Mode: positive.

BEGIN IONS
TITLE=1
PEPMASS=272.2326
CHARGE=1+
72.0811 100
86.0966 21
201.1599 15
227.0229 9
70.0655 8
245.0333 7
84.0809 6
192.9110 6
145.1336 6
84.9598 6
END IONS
The ion is C14H30N3O2+. This scan alone may not settle the call. Confidence 0.91. tR 1.1 min.
Annotated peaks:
- 70.0655 = C4H8N+
- 72.0811 = C4H10N+
- 84.0809 = C5H10N+ (loss of C9H20N2O2)
- 86.0966 = C5H12N+ (loss of C9H18N2O2)
- 145.1336 = C7H17N2O+ (loss of C7H13NO)
- 201.1599 = C10H21N2O2+ (loss of C4H9N)

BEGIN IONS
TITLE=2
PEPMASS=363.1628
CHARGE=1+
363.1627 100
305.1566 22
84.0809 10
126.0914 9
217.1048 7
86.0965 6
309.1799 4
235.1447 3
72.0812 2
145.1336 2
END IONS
Losses from the precursor: C6H10O4 to 217.1048. Low-mass fragments fit 145.1336 C7H17N2O+, 126.0914 C7H12NO+, 86.0965 C5H12N+, 84.0809 C5H10N+, 72.0812 C4H10N+. Often a marker: 86.0965 (leucine or isoleucine immonium), 84.0809 (lysine or pipecolate immonium); isomers are possible. tR 0.9 min.

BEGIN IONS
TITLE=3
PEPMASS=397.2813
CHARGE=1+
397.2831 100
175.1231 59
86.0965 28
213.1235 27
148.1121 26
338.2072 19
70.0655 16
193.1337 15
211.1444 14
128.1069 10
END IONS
Formula candidates: C20H37N4O4+, score 0.23. Losses from the precursor: C3H9N to 338.2072. Low-mass fragments fit 148.1121 C10H14N+, 128.1069 C7H14NO+, 86.0965 C5H12N+, 70.0655 C4H8N+. Often a marker: 86.0965 (leucine or isoleucine immonium), 70.0655 (proline immonium); isomers are possible. tR 1.0 min.

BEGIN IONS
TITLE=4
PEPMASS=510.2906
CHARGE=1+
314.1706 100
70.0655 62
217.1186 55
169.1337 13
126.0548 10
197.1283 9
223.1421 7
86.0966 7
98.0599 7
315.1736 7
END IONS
Ion C24H40N5O7+, likely [M+H]+ of C24H39N5O7; structure open. This scan alone may not settle the call. Confidence 0.82. tR 1.1 min.
Annotated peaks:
- 70.0655 = C4H8N+
- 86.0966 = C5H12N+
- 98.0599 = C5H8NO+
- 126.0548 = C6H8NO2+
- 169.1337 = C9H17N2O+
- 197.1283 = C10H17N2O2+
- 217.1186 = C9H17N2O4+
- 314.1706 = C14H24N3O5+ (loss of C10H16N2O2)

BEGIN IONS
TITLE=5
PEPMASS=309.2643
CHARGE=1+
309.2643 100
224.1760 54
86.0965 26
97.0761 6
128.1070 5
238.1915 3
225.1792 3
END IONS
Formula candidates: C17H33N4O+, score 0.72. Top candidate: [M+H]+ of C17H32N4O. If C17H33N4O+: fragment formulas: 238.1915 C13H24N3O+, 224.1760 C12H22N3O+, 128.1070 C7H14NO+, 97.0761 C5H9N2+, 86.0965 C5H12N+. tR 1.1 min.

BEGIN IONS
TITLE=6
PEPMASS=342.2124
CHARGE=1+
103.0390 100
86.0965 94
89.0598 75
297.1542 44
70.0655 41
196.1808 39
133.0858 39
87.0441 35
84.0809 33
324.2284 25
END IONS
Tentative composition C14H32NO8+. Confidence 0.74. tR 0.9 min.
Annotated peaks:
- 87.0441 = C4H7O2+
- 89.0598 = C4H9O2+
- 103.0390 = C4H7O3+
- 297.1542 = C12H25O8+ (loss of C2H7N)

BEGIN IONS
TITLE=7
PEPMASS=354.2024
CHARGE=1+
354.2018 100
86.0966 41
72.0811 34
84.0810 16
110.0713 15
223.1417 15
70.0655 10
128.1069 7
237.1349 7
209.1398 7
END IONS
Tentative composition C17H28N3O5+. Confidence 0.52. tR 1.1 min.
Annotated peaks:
- 70.0655 = C4H8N+
- 72.0811 = C4H10N+
- 84.0810 = C5H10N+
- 86.0966 = C5H12N+
- 110.0713 = C5H8N3+
- 128.1069 = C7H14NO+
- 237.1349 = C13H19NO3+•
- 354.2018 = precursor

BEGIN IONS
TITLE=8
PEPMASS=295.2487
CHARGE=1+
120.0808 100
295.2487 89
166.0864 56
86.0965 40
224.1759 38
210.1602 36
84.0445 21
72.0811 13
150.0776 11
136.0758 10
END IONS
Low-mass fragments fit 136.0758 C8H10NO+, 120.0808 C8H10N+, 86.0965 C5H12N+, 84.0445 C4H6NO+, 72.0811 C4H10N+. Often a marker: 120.0808 (phenylalanine immonium), 86.0965 (leucine or isoleucine immonium), 84.0445 (glutamate or glutamine fragment); isomers are possible. tR 1.0 min.

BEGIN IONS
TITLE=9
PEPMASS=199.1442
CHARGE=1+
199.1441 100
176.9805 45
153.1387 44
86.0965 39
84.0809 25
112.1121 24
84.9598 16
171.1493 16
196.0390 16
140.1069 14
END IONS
Tentative composition C10H19N2O2+. Confidence 0.78. tR 1.0 min.
Annotated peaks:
- 84.0809 = C5H10N+ (loss of C5H9NO2)
- 86.0965 = C5H12N+ (loss of C5H7NO2)
- 112.1121 = C7H14N+ (loss of C3H5NO2)
- 140.1069 = C8H14NO+ (loss of C2H5NO)
- 153.1387 = C9H17N2+ (loss of CH2O2)
- 171.1493 = C9H19N2O+ (loss of CO)
- 199.1441 = precursor

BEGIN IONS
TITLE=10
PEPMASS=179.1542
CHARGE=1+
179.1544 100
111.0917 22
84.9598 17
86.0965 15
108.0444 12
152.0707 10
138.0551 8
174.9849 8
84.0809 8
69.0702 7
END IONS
Ion C11H19N2+, likely [M+H]+ of C11H18N2; structure open. tR 0.9 min.

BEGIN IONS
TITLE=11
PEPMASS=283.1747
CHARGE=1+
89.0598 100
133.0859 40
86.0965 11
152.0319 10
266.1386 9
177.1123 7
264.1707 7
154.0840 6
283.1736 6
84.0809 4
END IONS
Low-mass fragments fit 89.0598 C4H9O2+, 86.0965 C5H12N+. Often a marker: 89.0598 (polyethylene glycol unit); isomers are possible. tR 1.1 min.

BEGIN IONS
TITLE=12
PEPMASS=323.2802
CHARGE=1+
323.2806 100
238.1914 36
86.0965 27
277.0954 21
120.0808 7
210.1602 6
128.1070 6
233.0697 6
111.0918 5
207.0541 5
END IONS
Low-mass fragments fit 128.1070 C7H14NO+, 120.0808 C8H10N+, 111.0918 C6H11N2+, 86.0965 C5H12N+. Often a marker: 120.0808 (phenylalanine immonium), 86.0965 (leucine or isoleucine immonium); isomers are possible. tR 0.9 min.

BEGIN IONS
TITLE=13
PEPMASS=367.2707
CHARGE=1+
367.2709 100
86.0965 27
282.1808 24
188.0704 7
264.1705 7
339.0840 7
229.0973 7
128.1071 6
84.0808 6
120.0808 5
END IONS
Tentative composition C19H35N4O3+. This spectrum alone may not be enough to confirm it. Confidence 0.50. tR 1.0 min.
Structure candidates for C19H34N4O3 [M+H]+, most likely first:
- NCCCNCCCCNCCCNC(=O)CCc1ccc(O)c(O)c1 0.32
- none of these 0.68
Annotated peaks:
- 84.0808 = C5H10N+
- 86.0965 = C5H12N+
- 120.0808 = C8H10N+
- 128.1071 = C7H14NO+
- 188.0704 = C11H10NO2+ (loss of C8H25N3O)
- 264.1705 = C14H22N3O2+ (loss of C5H13NO)
- 282.1808 = C14H24N3O3+ (loss of C5H11N)
- 367.2709 = precursor

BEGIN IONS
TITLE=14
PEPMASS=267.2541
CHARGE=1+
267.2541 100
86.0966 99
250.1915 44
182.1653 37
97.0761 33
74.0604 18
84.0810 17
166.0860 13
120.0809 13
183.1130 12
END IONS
Low-mass fragments fit 97.0761 C5H9N2+, 86.0966 C5H12N+, 84.0810 C5H10N+. Often a marker: 86.0966 (leucine or isoleucine immonium), 84.0810 (lysine or pipecolate immonium); isomers are possible. tR 1.0 min.

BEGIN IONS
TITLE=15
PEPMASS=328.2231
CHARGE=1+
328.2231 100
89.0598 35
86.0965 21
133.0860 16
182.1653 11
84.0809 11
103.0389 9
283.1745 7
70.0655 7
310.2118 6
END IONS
Ion C16H30N3O4+, likely [M+H]+ of C16H29N3O4; structure open. This scan alone may not settle the call. Confidence 0.80. tR 1.0 min.
Structure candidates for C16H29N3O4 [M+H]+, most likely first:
- Ile-Val-Pro, CCC(C)C(N)C(=O)NC(C(=O)N1CCCC1C(=O)O)C(C)C 0.08
- Val-Ile-Pro, CCC(C)C(NC(=O)C(N)C(C)C)C(=O)N1CCCC1C(=O)O 0.07
- Leu-Val-Pro, CC(C)CC(N)C(=O)NC(C(=O)N1CCCC1C(=O)O)C(C)C 0.05
- Val-Leu-Pro, CC(C)CC(NC(=O)C(N)C(C)C)C(=O)N1CCCC1C(=O)O 0.03
- none of these 0.77
Annotated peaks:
- 70.0655 = C4H8N+
- 84.0809 = C5H10N+
- 86.0965 = C5H12N+
- 103.0389 = C4H7O3+
- 182.1653 = C10H20N3+ (loss of C6H10O4)
- 310.2118 = C16H28N3O3+ (loss of H2O)
- 328.2231 = precursor

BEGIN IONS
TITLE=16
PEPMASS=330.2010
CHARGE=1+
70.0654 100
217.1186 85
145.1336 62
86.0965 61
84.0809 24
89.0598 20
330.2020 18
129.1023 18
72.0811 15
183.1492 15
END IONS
Tentative composition C15H28N3O5+. Confidence 0.78. tR 0.9 min.
Structure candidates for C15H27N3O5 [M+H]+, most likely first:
- Ile-Pro-Thr, CCC(C)C(N)C(=O)N1CCCC1C(=O)NC(C(=O)O)C(C)O 0.07
- Leu-Pro-Thr, CC(C)CC(N)C(=O)N1CCCC1C(=O)NC(C(=O)O)C(C)O 0.03
- none of these 0.90
Annotated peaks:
- 70.0654 = C4H8N+
- 72.0811 = C4H10N+
- 84.0809 = C5H10N+
- 86.0965 = C5H12N+
- 89.0598 = C4H9O2+
- 129.1023 = C6H13N2O+
- 145.1336 = C7H17N2O+ (loss of C8H11NO4)
- 183.1492 = C10H19N2O+ (loss of C5H9NO4)
- 217.1186 = C9H17N2O4+ (loss of C6H11NO)
- 330.2020 = precursor

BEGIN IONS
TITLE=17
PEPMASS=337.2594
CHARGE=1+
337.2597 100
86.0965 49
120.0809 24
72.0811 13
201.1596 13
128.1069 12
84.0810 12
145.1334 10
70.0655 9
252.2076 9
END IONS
Formula candidates: C18H33N4O2+, score 0.27. Low-mass fragments fit 128.1069 C7H14NO+, 120.0809 C8H10N+, 86.0965 C5H12N+, 84.0810 C5H10N+, 72.0811 C4H10N+, 70.0655 C4H8N+. Often a marker: 120.0809 (phenylalanine immonium), 86.0965 (leucine or isoleucine immonium), 84.0810 (lysine or pipecolate immonium); isomers are possible. tR 1.1 min.

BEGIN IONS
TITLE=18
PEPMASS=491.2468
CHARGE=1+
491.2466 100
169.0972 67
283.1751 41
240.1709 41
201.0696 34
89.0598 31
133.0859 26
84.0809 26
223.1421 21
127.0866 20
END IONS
Low-mass fragments fit 169.0972 C8H13N2O2+, 127.0866 C6H11N2O+, 89.0598 C4H9O2+, 84.0809 C5H10N+. Often a marker: 89.0598 (polyethylene glycol unit), 84.0809 (lysine or pipecolate immonium); isomers are possible. tR 1.0 min.

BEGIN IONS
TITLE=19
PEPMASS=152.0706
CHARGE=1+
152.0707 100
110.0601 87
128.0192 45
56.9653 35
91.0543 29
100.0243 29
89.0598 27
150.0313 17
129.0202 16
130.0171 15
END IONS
Ion C8H10NO2+, likely [M+H]+ of C8H9NO2; structure open. tR 1.1 min.

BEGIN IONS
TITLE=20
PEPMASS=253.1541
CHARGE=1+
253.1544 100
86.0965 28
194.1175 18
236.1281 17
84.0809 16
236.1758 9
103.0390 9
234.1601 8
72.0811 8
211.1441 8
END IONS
Tentative composition C13H21N2O3+. This scan alone may not settle the call. Confidence 0.81. tR 1.0 min.
Annotated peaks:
- 72.0811 = C4H10N+ (loss of C9H11NO3)
- 84.0809 = C5H10N+ (loss of C8H11NO3)
- 86.0965 = C5H12N+ (loss of C8H9NO3)
- 103.0390 = C4H7O3+ (loss of C9H14N2)
- 194.1175 = C11H16NO2+ (loss of C2H5NO)
- 211.1441 = C11H19N2O2+ (loss of C2H2O)
- 236.1281 = C13H18NO3+ (loss of NH3)
- 253.1544 = precursor

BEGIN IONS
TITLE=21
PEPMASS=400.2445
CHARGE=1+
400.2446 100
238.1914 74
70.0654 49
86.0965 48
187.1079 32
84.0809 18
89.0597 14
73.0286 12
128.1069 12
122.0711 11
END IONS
Formula candidates: C19H34N3O6+, score 0.57. Top candidate: [M+H]+ of C19H33N3O6. If C19H34N3O6+: main product ions: 238.1914 C13H24N3O+, 187.1079 C8H15N2O3+, 128.1069 C7H14NO+, 122.0711 C6H8N3+, 89.0597 C4H9O2+, 86.0965 C5H12N+, 84.0809 C5H10N+, 73.0286 C3H5O2+, 70.0654 C4H8N+. Losses from the precursor: C6H10O5 to 238.1914. tR 1.0 min.

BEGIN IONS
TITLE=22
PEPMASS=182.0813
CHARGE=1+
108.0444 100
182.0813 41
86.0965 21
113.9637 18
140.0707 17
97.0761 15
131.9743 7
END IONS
Ion C9H12NO3+, likely [M+H]+ of C9H11NO3; structure open. Confidence 0.74. tR 1.0 min.
Structure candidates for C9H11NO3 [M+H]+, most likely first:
- N-(4-hydroxy-3-methoxyphenyl)acetamide, COc1cc(NC(C)=O)ccc1O 0.49
- none of these 0.51
Annotated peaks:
- 108.0444 = C6H6NO+ (loss of C3H6O2)
- 140.0707 = C7H10NO2+ (loss of C2H2O)
- 182.0813 = precursor

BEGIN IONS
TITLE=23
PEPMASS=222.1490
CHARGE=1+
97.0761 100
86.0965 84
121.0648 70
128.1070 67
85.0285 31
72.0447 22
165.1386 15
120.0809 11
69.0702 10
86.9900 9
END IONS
Tentative composition C13H20NO2+. Confidence 0.62. tR 1.0 min.
Annotated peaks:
- 69.0702 = C5H9+ (loss of C8H11NO2)
- 72.0447 = C3H6NO+ (loss of C10H14O)
- 85.0285 = C4H5O2+ (loss of C9H15N)
- 86.0965 = C5H12N+ (loss of C8H8O2)
- 120.0809 = C8H10N+ (loss of C5H10O2)
- 121.0648 = C8H9O+ (loss of C5H11NO)
- 128.1070 = C7H14NO+ (loss of C6H6O)

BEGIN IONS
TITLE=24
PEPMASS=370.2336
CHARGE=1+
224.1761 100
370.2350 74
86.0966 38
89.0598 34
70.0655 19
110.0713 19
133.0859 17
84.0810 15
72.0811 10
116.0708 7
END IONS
Formula candidates: C18H32N3O5+, score 0.60. Top candidate: [M+H]+ of C18H31N3O5. If C18H32N3O5+: peaks explained: 224.1761 C12H22N3O+, 116.0708 C5H10NO2+, 110.0713 C5H8N3+, 86.0966 C5H12N+, 84.0810 C5H10N+, 72.0811 C4H10N+, 70.0655 C4H8N+. Losses from the precursor: C6H10O4 to 224.1761. tR 1.1 min.

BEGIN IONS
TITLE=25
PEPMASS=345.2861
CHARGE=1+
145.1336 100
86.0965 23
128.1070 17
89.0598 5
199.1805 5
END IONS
Formula candidates: C17H37N4O3+, score 0.27. Low-mass fragments fit 145.1336 C7H17N2O+, 128.1070 C7H14NO+, 89.0598 C4H9O2+, 86.0965 C5H12N+. Often a marker: 86.0965 (leucine or isoleucine immonium); isomers are possible. tR 1.1 min.

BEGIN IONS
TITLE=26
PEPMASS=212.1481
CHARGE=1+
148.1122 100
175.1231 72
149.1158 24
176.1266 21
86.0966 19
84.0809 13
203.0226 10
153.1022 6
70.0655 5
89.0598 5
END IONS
The ion is C11H19N2O2+. The selected precursor is its M+1 isotope peak. Confidence 0.92. tR 1.0 min.

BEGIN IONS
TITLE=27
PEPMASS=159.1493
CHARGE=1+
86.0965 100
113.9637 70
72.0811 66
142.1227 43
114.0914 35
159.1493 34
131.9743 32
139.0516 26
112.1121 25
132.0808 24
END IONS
Ion C8H19N2O+, likely [M+H]+ of C8H18N2O; structure open. Confidence 0.84. tR 0.9 min.
Annotated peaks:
- 72.0811 = C4H10N+ (loss of C4H9NO)
- 86.0965 = C5H12N+ (loss of C3H7NO)
- 112.1121 = C7H14N+ (loss of CH5NO)
- 114.0914 = C6H12NO+ (loss of C2H7N)
- 142.1227 = C8H16NO+ (loss of NH3)
- 159.1493 = precursor

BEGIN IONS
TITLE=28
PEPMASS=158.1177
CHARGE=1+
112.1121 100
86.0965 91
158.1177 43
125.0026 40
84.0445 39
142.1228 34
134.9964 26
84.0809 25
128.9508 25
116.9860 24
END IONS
Ion C8H16NO2+, likely [M+H]+ of C8H15NO2; structure open. Confidence 0.80. tR 1.0 min.
Annotated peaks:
- 84.0445 = C4H6NO+ (loss of C4H10O)
- 84.0809 = C5H10N+ (loss of C3H6O2)
- 86.0965 = C5H12N+ (loss of C3H4O2)
- 112.1121 = C7H14N+ (loss of CH2O2)
- 158.1177 = precursor

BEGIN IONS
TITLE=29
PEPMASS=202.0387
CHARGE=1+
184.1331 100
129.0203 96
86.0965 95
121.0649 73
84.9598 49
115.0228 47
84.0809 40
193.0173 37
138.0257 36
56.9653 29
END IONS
No annotation. tR 0.9 min.

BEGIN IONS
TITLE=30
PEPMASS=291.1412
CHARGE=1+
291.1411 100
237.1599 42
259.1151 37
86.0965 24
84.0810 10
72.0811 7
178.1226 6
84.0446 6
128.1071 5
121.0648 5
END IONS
Losses from the precursor: CH4O to 259.1151. Low-mass fragments fit 128.1071 C7H14NO+, 121.0648 C8H9O+, 86.0965 C5H12N+, 84.0810 C5H10N+, 84.0446 C4H6NO+, 72.0811 C4H10N+. Often a marker: 86.0965 (leucine or isoleucine immonium), 84.0810 (lysine or pipecolate immonium); isomers are possible. tR 1.0 min.

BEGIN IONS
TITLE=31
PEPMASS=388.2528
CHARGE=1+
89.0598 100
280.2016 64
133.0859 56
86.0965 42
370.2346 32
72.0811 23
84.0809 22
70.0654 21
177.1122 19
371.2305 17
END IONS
Tentative composition C16H38NO9+. Confidence 0.58. tR 1.0 min.
Annotated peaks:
- 89.0598 = C4H9O2+
- 177.1122 = C8H17O4+

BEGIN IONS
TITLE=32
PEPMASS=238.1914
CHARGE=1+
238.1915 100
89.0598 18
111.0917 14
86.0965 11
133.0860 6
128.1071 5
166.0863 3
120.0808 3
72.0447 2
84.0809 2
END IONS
Tentative composition C13H24N3O+. This ion alone may not settle the call. Confidence 0.66. tR 1.0 min.
Annotated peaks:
- 72.0447 = C3H6NO+ (loss of C10H18N2)
- 84.0809 = C5H10N+ (loss of C8H14N2O)
- 86.0965 = C5H12N+ (loss of C8H12N2O)
- 111.0917 = C6H11N2+ (loss of C7H13NO)
- 120.0808 = C8H10N+ (loss of C5H14N2O)
- 128.1071 = C7H14NO+ (loss of C6H10N2)
- 238.1915 = precursor

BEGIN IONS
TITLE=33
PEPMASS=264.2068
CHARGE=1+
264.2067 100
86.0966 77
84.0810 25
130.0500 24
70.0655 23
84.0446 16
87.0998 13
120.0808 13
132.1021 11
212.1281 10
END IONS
Low-mass fragments fit 120.0808 C8H10N+, 86.0966 C5H12N+, 84.0810 C5H10N+, 84.0446 C4H6NO+, 70.0655 C4H8N+. Often a marker: 120.0808 (phenylalanine immonium), 86.0966 (leucine or isoleucine immonium), 84.0810 (lysine or pipecolate immonium); isomers are possible. tR 1.0 min.

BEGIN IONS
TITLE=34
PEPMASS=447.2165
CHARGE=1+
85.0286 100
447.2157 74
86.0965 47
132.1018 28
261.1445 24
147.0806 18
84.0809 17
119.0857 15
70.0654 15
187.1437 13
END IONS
Formula candidates: C20H35N2O7S+, score 0.18. Low-mass fragments fit 132.1018 C6H14NO2+, 119.0857 C9H11+, 86.0965 C5H12N+, 85.0286 C4H5O2+, 84.0809 C5H10N+, 70.0654 C4H8N+. Often a marker: 86.0965 (leucine or isoleucine immonium), 84.0809 (lysine or pipecolate immonium); isomers are possible. tR 1.0 min.

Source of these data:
Sample origin: Homo sapiens
MS platform: Q Exactive
Study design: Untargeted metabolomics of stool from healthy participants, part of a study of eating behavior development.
Clinical group: healthy
Extract: ethanol-water (9:1)
Method: C18 RP-UHPLC, Q Exactive, positive mode
Material: stool
Project: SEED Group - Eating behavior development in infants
